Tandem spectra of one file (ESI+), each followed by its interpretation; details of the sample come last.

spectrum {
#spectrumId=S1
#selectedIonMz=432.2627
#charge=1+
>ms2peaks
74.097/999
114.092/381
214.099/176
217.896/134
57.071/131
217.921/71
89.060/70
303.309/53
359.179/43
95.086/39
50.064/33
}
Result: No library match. Formula candidates: C21H39ClN3O4+, score 0.11. Low-mass fragments fit 114.092 C6H12NO+, 89.060 C4H9O2+, 74.097 C4H12N+. Retention 373 s.

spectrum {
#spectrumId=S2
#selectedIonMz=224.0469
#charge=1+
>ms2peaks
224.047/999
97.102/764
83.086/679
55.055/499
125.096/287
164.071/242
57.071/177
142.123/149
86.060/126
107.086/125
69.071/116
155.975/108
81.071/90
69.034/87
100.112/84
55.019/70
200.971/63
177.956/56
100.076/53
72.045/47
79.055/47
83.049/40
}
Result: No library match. Formula: undetermined. Low-mass fragments fit 107.086 C8H11+, 86.060 C4H8NO+, 83.049 C5H7O+, 81.071 C6H9+, 79.055 C6H7+, 69.071 C5H9+, 69.034 C4H5O+. Retention 374 s.

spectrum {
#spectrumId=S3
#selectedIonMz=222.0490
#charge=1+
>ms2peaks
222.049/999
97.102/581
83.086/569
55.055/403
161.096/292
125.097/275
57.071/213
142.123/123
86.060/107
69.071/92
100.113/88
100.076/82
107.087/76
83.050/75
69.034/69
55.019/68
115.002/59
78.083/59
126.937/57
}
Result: Ion formula probably C8H17BrNO+. Retention 375 s.
Peaks: 55.019: C3H3O+ | 55.055: C4H7+ | 57.071: C4H9+ | 69.034: C4H5O+ | 69.071: C5H9+ | 83.050: C5H7O+ | 83.086: C6H11+ | 86.060: C4H8NO+ | 97.102: C7H13+ | 100.076: C5H10NO+ | 100.113: C6H14N+ | 107.087: C8H11+ | 142.123: C8H16NO+ loss of HBr | 222.049: precursor
Chance of each structure for C8H16BrNO [M+H]+: CCCCCC(Br)CC(N)=O (in silico) (6%) | 8-bromooctanamide, NC(=O)CCCCCCCBr (4%) | none of these (90%)

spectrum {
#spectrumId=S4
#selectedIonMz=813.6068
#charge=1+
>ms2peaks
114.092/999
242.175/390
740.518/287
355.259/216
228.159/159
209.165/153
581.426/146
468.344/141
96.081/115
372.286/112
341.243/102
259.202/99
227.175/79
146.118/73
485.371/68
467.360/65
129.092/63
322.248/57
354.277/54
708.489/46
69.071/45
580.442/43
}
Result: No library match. Formula: undetermined. Low-mass fragments fit 146.118 C7H16NO2+, 129.092 C7H13O2+, 114.092 C6H12NO+, 96.081 C6H10N+. Retention 375 s.

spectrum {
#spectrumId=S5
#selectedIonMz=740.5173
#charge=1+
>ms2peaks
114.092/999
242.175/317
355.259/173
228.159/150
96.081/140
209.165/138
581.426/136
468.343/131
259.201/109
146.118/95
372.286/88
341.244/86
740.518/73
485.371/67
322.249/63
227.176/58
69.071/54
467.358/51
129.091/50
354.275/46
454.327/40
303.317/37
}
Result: Tentatively COC(=O)CCCCCNC(=O)CCCCCNC(=O)CCCCCNC(=O)CCCCCNC(=O)CCCCCNC(=O)CCCCC(=O)OC or a related isomer (C38H69N5O9, [M+H]+). Class: Fatty Acyls. Retention 375 s.
Peaks: 69.071: C5H9+ | 96.081: C6H10N+ | 114.092: C6H12NO+ | 129.091: C7H13O2+ | 146.118: C7H16NO2+ | 209.165: C12H21N2O+ | 227.176: C12H23N2O2+ | 242.175: C13H24NO3+ | 341.244: C18H33N2O4+ | 354.275: C19H36N3O3+ | 372.286: C19H38N3O4+ | 485.371: C25H49N4O5+ | 740.518: precursor
Chance of each structure for C38H69N5O9 [M+H]+: COC(=O)CCCCCNC(=O)CCCCCNC(=O)CCCCCNC(=O)CCCCCNC(=O)CCCCCNC(=O)CCCCC(=O)OC (41%) | none of these (59%)

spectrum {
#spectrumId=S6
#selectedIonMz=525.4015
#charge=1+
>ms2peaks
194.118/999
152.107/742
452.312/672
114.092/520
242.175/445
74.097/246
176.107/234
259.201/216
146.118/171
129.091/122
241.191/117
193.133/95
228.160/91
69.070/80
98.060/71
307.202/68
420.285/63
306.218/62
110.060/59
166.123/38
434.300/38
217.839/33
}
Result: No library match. Formula: undetermined. Low-mass fragments fit 152.107 C9H14NO+, 146.118 C7H16NO2+, 129.091 C7H13O2+, 114.092 C6H12NO+, 110.060 C6H8NO+, 98.060 C5H8NO+, 74.097 C4H12N+, 69.070 C5H9+. Retention 376 s.

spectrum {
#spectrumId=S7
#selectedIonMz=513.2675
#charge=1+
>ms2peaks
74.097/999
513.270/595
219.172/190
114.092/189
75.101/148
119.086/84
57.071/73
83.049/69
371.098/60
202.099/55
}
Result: The ion is C24H42NaO10+. Another ion of the same compound would help confirm this. Much of the strong signal is not assigned to this ion. Retention 377 s.

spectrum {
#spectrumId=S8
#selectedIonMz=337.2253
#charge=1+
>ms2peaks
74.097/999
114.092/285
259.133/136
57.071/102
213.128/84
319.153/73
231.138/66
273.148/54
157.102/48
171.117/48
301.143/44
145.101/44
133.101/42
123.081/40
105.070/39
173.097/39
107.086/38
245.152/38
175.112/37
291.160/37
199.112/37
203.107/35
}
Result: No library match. Formula: undetermined. Low-mass fragments fit 114.092 C6H12NO+, 74.097 C4H12N+, 57.071 C4H9+. Retention 377 s.

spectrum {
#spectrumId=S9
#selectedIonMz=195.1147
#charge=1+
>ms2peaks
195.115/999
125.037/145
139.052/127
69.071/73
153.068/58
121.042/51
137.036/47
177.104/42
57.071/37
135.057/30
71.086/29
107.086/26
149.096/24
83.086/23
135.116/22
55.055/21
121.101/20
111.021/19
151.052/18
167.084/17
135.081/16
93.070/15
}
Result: Tentatively Octylphosphonic acid, CCCCCCCCP(=O)(O)O or a related isomer (C8H19O3P, [M+H]+). Class: Organic phosphonic acids and derivatives. Retention 377 s.
Peaks: 55.055: C4H7+ | 57.071: C4H9+ | 69.071: C5H9+ | 71.086: C5H11+ | 83.086: C6H11+ | 93.070: C7H9+ | 107.086: C8H11+ loss of H9O3P | 111.021: C2H8O3P+ loss of C6H12 | 125.037: C3H10O3P+ loss of C5H10 | 137.036: C4H10O3P+ loss of C4H10 | 139.052: C4H12O3P+ loss of C4H8 | 151.052: C5H12O3P+ loss of C3H8 | 153.068: C5H14O3P+ loss of C3H6 | 167.084: C6H16O3P+ loss of C2H4 | 195.115: precursor
Chance of each structure for C8H19O3P [M+H]+: Octylphosphonic acid, CCCCCCCCP(=O)(O)O (28%) | none of these (72%)

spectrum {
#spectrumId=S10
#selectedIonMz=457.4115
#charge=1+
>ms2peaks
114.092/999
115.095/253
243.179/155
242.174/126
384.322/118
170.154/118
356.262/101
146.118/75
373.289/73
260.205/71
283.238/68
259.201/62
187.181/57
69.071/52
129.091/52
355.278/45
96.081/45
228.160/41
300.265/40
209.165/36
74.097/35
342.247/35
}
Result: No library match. Formula candidates: C25H53N4O3+, score 0.16. Low-mass fragments fit 170.154 C10H20NO+, 146.118 C7H16NO2+, 129.091 C7H13O2+, 114.092 C6H12NO+, 69.071 C5H9+. Retention 377 s.

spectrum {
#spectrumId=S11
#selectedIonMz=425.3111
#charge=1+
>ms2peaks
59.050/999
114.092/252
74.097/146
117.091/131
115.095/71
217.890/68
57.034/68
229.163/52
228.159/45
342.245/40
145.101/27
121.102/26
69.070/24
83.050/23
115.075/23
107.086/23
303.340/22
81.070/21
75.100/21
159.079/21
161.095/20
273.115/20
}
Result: [M+H]+ of C21H44O8; probably PPG (7), CC(O)COC(C)COC(C)COC(C)COC(C)COC(C)COC(C)CO or a near isomer. Class: Organooxygen compounds. Retention 379 s.
Peaks: 57.034: C3H5O+ | 59.050: C3H7O+ | 117.091: C6H13O2+
Chance of each structure for C21H44O8 [M+H]+: PPG (7), CC(O)COC(C)COC(C)COC(C)COC(C)COC(C)COC(C)CO (47%) | none of these (53%)

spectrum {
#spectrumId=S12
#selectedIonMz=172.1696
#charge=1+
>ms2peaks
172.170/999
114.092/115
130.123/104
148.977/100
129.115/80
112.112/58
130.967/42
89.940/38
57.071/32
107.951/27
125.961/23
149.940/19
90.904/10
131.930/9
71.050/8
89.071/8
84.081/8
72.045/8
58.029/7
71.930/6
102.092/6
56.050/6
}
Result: Tentatively WS-23, CNC(=O)C(C)(C(C)C)C(C)C (C10H21NO, [M+H]+). Retention 379 s.
Peaks: 56.050: C3H6N+ | 57.071: C4H9+ | 58.029: C2H4NO+ | 71.050: C4H7O+ | 72.045: C3H6NO+ | 84.081: C5H10N+ loss of C5H12O | 102.092: C5H12NO+ loss of C5H10 | 112.112: C7H14N+ loss of C3H8O | 114.092: C6H12NO+ loss of C4H10 | 130.123: C7H16NO+ loss of C3H6 | 172.170: precursor
Chance of each structure for C10H21NO [M+H]+: WS-23, CNC(=O)C(C)(C(C)C)C(C)C (55%) | none of these (45%)

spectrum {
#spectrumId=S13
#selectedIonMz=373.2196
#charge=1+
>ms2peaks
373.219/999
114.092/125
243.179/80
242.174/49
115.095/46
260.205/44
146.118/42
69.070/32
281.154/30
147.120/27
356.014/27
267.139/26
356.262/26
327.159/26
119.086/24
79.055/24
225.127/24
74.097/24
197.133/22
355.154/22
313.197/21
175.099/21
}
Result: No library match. Formula: undetermined. Low-mass fragments fit 146.118 C7H16NO2+, 119.086 C9H11+, 114.092 C6H12NO+, 79.055 C6H7+, 74.097 C4H12N+, 69.070 C5H9+. Retention 379 s.

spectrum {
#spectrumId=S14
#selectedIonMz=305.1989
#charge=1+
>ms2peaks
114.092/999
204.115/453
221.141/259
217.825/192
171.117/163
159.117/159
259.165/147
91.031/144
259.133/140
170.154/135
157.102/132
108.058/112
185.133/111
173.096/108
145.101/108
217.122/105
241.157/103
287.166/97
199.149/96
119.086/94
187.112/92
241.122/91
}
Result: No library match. Formula: undetermined. Low-mass fragments fit 171.117 C13H15+, 170.154 C10H20NO+, 159.117 C12H15+, 157.102 C12H13+, 145.101 C11H13+, 119.086 C9H11+, 114.092 C6H12NO+. Retention 379 s.

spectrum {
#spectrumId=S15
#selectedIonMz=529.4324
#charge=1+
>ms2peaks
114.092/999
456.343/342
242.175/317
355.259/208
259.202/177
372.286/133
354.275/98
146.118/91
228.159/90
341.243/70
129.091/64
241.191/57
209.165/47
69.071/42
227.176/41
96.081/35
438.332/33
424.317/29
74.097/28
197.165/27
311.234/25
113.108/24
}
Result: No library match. Formula: undetermined. Low-mass fragments fit 146.118 C7H16NO2+, 129.091 C7H13O2+, 114.092 C6H12NO+. Retention 379 s.

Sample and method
Source given for the study: environmental samples
Mass spectrometer: Q Exactive HF
Preparation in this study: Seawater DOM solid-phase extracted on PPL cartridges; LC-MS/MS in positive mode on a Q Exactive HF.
Method: LC-MS/MS positive mode, Q Exactive HF
Setting: incubation experiment E2
Material: seawater dissolved organic matter
Extract: PPL solid-phase extraction
Data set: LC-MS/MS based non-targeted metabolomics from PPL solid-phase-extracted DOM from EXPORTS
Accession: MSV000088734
